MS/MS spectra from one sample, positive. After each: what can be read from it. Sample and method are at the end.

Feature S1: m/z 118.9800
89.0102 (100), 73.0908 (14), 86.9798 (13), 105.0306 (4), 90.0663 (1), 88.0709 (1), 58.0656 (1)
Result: Likely inorganic or metal-containing ion. This scan alone may not settle the call. Estimated probability 0.78. Retention time: 521 s.

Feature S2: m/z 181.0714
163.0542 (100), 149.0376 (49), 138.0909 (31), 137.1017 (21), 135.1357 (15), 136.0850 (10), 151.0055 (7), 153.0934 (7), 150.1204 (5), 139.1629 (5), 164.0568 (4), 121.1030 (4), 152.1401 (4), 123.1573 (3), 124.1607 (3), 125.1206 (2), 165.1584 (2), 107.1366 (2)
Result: The ion is C7H9N4O2+. This scan alone may not settle the call. Some main peaks are unassigned, so the spectrum may be mixed. Retention time: 522 s.

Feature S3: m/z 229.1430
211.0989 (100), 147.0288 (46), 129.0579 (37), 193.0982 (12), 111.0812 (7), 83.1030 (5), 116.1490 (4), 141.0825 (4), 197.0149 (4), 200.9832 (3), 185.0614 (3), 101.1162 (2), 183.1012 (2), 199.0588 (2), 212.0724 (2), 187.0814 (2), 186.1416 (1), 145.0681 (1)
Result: Best ion formula, uncertain: C12H21O4+. This scan alone may not settle the call. Some main peaks are unassigned, so the spectrum may be mixed. Retention time: 522 s.

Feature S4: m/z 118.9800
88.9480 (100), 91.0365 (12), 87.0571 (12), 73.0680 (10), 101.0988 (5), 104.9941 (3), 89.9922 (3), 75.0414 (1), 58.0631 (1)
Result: Likely inorganic or metal-containing ion. This scan alone may not settle the call. Estimated probability 0.78. Retention time: 523 s.

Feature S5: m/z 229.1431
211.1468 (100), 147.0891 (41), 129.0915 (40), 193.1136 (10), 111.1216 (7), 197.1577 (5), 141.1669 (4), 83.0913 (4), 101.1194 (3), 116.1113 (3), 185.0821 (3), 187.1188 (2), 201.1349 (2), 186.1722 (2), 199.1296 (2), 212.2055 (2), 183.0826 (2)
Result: Best ion formula, uncertain: C12H21O4+. This scan alone may not settle the call. Some main peaks are unassigned, so the spectrum may be mixed. Retention time: 523 s.

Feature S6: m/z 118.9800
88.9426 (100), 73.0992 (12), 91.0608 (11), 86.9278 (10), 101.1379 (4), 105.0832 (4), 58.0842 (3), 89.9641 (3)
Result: Likely inorganic or metal-containing ion. This scan alone may not settle the call. Estimated probability 0.78. Retention time: 524 s.

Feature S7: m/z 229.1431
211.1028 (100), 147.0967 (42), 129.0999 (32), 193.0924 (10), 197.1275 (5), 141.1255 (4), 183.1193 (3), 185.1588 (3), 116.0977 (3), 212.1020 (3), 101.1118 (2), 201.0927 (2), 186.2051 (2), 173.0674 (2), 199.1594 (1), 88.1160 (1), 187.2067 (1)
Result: Best ion formula, uncertain: C12H21O4+. This scan alone may not settle the call. Some main peaks are unassigned, so the spectrum may be mixed. Retention time: 525 s.

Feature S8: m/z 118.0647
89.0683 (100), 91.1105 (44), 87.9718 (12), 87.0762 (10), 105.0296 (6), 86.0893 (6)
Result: Best ion formula, uncertain: C8H8N+. This scan alone may not settle the call. Some main peaks are unassigned, so the spectrum may be mixed. Retention time: 527 s.

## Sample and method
Instrument: LTQ Orbitrap Velos (Thermo Scientific)
Run type: pooled QC
Title: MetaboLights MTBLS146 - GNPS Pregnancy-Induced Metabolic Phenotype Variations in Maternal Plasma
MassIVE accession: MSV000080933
